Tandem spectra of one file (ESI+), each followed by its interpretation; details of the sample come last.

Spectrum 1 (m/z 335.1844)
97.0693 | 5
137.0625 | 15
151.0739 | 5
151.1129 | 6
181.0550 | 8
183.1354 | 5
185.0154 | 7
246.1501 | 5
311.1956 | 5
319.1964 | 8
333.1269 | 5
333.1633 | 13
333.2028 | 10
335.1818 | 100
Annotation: Best ion formula, uncertain: C17H28NaO5+. A better scan would help confirm this. Observed at 3.8 min.

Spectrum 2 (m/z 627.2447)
167.0693 | 12 = C9H11O3+
177.0581 | 11
181.0515 | 12
191.0672 | 12
192.0764 | 8
209.0812 | 100 = C11H13O4+
210.0830 | 10
263.0909 | 10 = C14H15O5+
351.2133 | 13 = C20H31O5+
417.1499 | 14
418.1587 | 9
624.3408 | 7
625.1891 | 7
625.2864 | 13
Annotation: Best ion formula, uncertain: C33H39O12+. A better scan would help confirm this. Observed at 3.8 min.

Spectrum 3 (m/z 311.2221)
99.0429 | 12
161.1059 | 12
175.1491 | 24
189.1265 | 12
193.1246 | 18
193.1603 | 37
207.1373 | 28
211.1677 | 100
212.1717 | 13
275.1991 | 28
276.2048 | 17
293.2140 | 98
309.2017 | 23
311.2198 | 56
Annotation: C18H31O4+; most likely C18H30O4 as [M+H]+. No structure assigned. Observed at 3.8 min.

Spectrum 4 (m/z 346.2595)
107.0884 | 8
127.1136 | 10
171.1223 | 5
193.1563 | 13
211.1665 | 9
251.2103 | 5
253.1792 | 7 = C15H25O3+
275.2030 | 13
293.2068 | 19
310.2394 | 6 = C18H32NO3+
311.2235 | 100 = C18H31O4+
312.2242 | 21
328.2491 | 12 = C18H34NO4+
346.2583 | 20 = C18H36NO5+ (precursor)
Annotation: The ion is C18H36NO5+. A better scan would help confirm this. Observed at 3.8 min.

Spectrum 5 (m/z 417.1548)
95.0849 | 27 = C7H11+
162.0712 | 23
163.0753 | 19 = C10H11O2+
167.0693 | 48 = C9H11O3+
181.0503 | 59 = C9H9O4+
191.0713 | 100 = C11H11O3+
192.0710 | 20
235.0936 | 22
262.0424 | 15
263.0926 | 71 = C14H15O5+
263.1291 | 15 = C15H19O4+
286.0850 | 23
385.1319 | 27
399.2100 | 19
Annotation: Best ion formula, uncertain: C22H25O8+. Observed at 3.8 min.

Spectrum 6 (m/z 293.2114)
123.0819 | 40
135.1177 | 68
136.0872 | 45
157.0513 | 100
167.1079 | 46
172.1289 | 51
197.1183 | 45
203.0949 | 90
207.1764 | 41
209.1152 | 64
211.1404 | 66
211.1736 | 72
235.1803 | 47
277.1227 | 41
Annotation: Best ion formula, uncertain: C18H29O3+. A better scan would help confirm this. Observed at 3.8 min.

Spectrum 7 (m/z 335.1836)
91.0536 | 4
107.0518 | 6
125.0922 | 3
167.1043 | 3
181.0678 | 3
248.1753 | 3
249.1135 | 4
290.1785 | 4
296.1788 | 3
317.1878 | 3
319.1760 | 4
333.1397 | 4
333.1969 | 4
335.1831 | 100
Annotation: Best ion formula, uncertain: C17H28NaO5+. A better scan would help confirm this. Observed at 3.8 min.

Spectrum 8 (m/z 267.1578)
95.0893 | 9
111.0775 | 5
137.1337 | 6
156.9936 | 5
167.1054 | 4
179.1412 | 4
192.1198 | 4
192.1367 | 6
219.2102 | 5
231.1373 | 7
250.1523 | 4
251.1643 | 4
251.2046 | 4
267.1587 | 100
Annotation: The ion is C15H23O4+. A better scan would help confirm this. Observed at 3.8 min.

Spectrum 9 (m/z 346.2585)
125.0953 | 9 = C8H13O+
127.0778 | 8
141.0955 | 12
187.1065 | 9
189.1217 | 9
211.1390 | 10
238.0604 | 8
261.0430 | 10
293.2090 | 35 = C18H29O3+
306.1410 | 10
311.2199 | 100 = C18H31O4+
312.2225 | 11
336.0861 | 8
346.2591 | 11 = C18H36NO5+ (precursor)
Annotation: Best ion formula, uncertain: C18H36NO5+. Observed at 3.9 min.

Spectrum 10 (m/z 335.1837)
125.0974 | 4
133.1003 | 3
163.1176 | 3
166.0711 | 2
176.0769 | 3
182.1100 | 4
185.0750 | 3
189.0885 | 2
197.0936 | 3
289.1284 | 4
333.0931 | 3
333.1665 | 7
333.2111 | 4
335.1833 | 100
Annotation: Best ion formula, uncertain: C17H28NaO5+. A better scan would help confirm this. Observed at 3.9 min.

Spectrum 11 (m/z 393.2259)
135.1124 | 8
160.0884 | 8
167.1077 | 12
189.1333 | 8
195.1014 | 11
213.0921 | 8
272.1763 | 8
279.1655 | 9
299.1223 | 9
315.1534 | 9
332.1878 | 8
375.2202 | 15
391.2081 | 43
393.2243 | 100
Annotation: Best ion formula, uncertain: C20H34NaO6+. A better scan would help confirm this. Observed at 3.9 min.

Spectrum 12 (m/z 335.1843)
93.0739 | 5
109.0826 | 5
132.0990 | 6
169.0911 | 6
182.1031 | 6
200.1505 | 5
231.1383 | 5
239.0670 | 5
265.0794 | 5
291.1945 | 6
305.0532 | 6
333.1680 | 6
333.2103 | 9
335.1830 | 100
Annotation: Best ion formula, uncertain: C17H28NaO5+. A better scan would help confirm this. Observed at 3.9 min.

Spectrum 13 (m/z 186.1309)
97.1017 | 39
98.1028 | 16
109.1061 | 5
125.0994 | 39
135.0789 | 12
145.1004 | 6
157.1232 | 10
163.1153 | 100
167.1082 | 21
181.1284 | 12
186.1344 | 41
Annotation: By mass alone: 97.1017 C7H13+. No confident formula. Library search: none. Observed at 3.9 min.

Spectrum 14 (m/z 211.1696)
93.0718 | 15
99.0448 | 44 = C5H7O2+
105.0360 | 10
110.1031 | 9
115.0776 | 12
123.1185 | 19
133.1031 | 35
135.1164 | 58 = C10H15+
149.0598 | 13
169.0192 | 9
175.1468 | 100 = C13H19+
176.1552 | 15
193.1599 | 46 = C13H21O+
211.1721 | 33
Annotation: C13H23O2+; most likely C13H22O2 as [M+H]+. No structure assigned. Observed at 3.9 min.

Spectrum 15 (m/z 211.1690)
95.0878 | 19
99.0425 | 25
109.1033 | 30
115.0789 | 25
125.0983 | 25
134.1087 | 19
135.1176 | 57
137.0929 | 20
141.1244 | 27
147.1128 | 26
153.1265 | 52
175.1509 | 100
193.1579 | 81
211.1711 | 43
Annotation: C13H23O2+; most likely C13H22O2 as [M+H]+. No structure assigned. Observed at 3.9 min.

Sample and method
Source: Homo sapiens
MS platform: maXis
Preparation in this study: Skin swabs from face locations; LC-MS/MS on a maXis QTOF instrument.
Time: day 1, 0 hours after first use
Material: facial skin swab
Treatment: Colgate facial cleanser
Data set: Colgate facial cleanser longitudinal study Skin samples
